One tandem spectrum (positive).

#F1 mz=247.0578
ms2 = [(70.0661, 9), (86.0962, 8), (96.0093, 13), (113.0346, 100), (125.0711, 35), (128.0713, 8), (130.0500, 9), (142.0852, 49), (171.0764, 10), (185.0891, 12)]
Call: Best ion formula, uncertain: C6H16O8P+. The call may need more than this one scan. Much of the strong signal is not assigned to this ion. Retention time: 0.3 min.

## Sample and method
Source given for the study: food metagenome
Instrument: maXis
Material: Persimmon_raw
Extract: ethanol-water (19:1)
Setting: solid material, frozen
Food category: food_source_plant
Method: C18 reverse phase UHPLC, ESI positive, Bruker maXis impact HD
Dataset: GFOP - Food - Beverage - Data set 1
Repository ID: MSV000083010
